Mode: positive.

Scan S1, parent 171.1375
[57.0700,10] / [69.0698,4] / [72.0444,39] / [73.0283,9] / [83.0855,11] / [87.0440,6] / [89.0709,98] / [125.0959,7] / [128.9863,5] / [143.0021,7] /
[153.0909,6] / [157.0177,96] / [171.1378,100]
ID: Ion C10H19O2+, likely [M+H]+ of C10H18O2; structure open. RT 9.9 min.

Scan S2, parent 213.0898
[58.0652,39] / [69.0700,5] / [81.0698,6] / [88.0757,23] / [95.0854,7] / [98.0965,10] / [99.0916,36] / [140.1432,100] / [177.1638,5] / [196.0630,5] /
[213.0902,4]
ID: Fragments with one fitting formula: 99.0916 C5H11N2+, 98.0965 C6H12N+, 95.0854 C7H11+, 88.0757 C4H10NO+, 81.0698 C6H9+, 58.0652 C3H8N+. Formula: undetermined. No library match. RT 9.9 min.

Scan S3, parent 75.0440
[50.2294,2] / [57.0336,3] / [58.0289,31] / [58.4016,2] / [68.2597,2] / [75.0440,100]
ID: Ion C3H7O2+, likely [M+H]+ of C3H6O2; structure open. RT 9.9 min.

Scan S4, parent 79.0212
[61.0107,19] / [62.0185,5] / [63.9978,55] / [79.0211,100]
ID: Dimethyl sulfoxide, C[S+](C)[O-]; C2H6OS, [M+H]+. No standard was run. RT 10.0 min.
Peak formulas, by exact mass: 79.0211 precursor; 61.0107 C2H5S+ (loss of H2O)
Candidates for C2H6OS [M+H]+, with the chance of each: 90% Dimethyl sulfoxide, C[S+](C)[O-]; 10% other

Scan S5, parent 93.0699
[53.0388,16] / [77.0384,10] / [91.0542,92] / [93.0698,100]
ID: Ion formula C7H9+; adduct and structure open. RT 10.0 min.

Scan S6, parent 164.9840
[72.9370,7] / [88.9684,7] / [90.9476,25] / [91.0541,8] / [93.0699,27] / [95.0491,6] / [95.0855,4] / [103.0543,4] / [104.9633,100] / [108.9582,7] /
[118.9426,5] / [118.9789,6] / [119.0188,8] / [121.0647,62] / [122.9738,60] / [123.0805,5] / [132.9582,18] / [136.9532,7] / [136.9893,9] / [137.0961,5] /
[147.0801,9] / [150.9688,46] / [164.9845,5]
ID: Probably not a sample metabolite as such: iron adduct ion, FeC3H9O4+. RT 9.9 min.

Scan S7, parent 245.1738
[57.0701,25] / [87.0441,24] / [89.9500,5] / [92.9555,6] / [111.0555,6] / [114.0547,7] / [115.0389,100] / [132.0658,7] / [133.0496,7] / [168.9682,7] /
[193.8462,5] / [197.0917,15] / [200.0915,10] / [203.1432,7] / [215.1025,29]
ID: Best ion formula, uncertain: C13H25O4+. RT 10.0 min.
Peak formulas, by exact mass: 133.0496 C5H9O4+ (loss of C8H16); 115.0389 C5H7O3+ (loss of C8H18O); 87.0441 C4H7O2+ (loss of C9H18O2); 57.0701 C4H9+ (loss of C9H16O4)

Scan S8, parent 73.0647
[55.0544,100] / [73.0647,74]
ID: Ion C4H9O+, likely [M+H]+ of C4H8O; structure open. Class: Organooxygen compounds. RT 10.0 min.
Peak formulas, by exact mass: 73.0647 precursor; 55.0544 C4H7+ (loss of H2O)
Candidates for C4H8O [M+H]+, with the chance of each: 47% Butanone, CCC(C)=O; 11% 2-methylpropanal, CC(C)C=O; 42% other

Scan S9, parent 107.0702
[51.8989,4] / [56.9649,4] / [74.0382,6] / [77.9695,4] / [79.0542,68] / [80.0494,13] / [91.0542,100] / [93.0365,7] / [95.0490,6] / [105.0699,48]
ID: Best ion formula, uncertain: C4H11O3+. The call may need more than this one scan. Some main peaks are unassigned, so the spectrum may be mixed. RT 10.1 min.

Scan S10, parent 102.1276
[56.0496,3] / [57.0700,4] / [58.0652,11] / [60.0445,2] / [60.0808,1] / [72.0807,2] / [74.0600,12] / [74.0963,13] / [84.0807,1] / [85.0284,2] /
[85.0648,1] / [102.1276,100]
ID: Tentatively Triethylamine, CCN(CC)CC (C6H15N, [M+H]+). Class: Organonitrogen compounds. RT 9.9 min.
Peak formulas, by exact mass: 102.1276 precursor; 74.0963 C4H12N+ (loss of C2H4); 72.0807 C4H10N+ (loss of C2H6); 60.0808 C3H10N+ (loss of C3H6); 58.0652 C3H8N+ (loss of C3H8); 57.0700 C4H9+ (loss of C2H7N)
Candidates for C6H15N [M+H]+, with the chance of each: 56% Triethylamine, CCN(CC)CC; 44% other

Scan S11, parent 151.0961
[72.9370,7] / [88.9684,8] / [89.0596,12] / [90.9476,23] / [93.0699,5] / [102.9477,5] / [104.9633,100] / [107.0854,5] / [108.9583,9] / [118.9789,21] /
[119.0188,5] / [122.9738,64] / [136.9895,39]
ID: Ion C6H15O4+, likely [M+H]+ of C6H14O4; structure open. Some main peaks are unassigned, so the spectrum may be mixed. RT 9.9 min.

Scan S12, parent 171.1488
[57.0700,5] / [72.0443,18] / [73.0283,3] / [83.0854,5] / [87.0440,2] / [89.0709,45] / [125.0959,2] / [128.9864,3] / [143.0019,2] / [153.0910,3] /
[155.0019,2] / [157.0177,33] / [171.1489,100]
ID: [M+H]+ of C9H18N2O; a weak lead is 3-Cyclohexyl-1,1-dimethylurea, CN(C)C(=O)NC1CCCCC1 or something close to it. RT 10.0 min.
Peak formulas, by exact mass: 171.1489 precursor; 125.0959 C8H13O+ (loss of CH6N2); 89.0709 C3H9N2O+ (loss of C6H10); 83.0854 C6H11+ (loss of C3H8N2O); 72.0443 C3H6NO+ (loss of C6H13N); 57.0700 C4H9+ (loss of C5H10N2O)
Candidates for C9H18N2O [M+H]+, with the chance of each: 29% 3-Cyclohexyl-1,1-dimethylurea, CN(C)C(=O)NC1CCCCC1; 71% other

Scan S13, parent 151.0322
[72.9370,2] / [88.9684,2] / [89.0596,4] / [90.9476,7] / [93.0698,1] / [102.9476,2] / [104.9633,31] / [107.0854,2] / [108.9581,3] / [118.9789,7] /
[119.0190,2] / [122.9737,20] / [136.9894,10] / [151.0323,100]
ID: Reads as inorganic or metal-containing ion. RT 10.0 min.

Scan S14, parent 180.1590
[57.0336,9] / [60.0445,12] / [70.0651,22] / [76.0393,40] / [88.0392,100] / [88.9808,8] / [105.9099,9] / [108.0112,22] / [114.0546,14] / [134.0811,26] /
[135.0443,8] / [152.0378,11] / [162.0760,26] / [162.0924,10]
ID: Formula: undetermined. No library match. RT 10.0 min.

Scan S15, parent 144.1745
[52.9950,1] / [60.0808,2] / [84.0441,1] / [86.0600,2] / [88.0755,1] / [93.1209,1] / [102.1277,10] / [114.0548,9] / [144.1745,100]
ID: [M+H]+ of C9H21N, probably Tripropylamine, CCCN(CCC)CCC. RT 10.0 min.

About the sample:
MS platform: Q Exactive HF
This injection: extract: solid-phase extraction (HLB disk), acetonitrile/water 10:90; method: LC-HRMS Q Exactive HF, positive mode; setting: river, Luxembourg monitoring; material: river surface water
Dataset: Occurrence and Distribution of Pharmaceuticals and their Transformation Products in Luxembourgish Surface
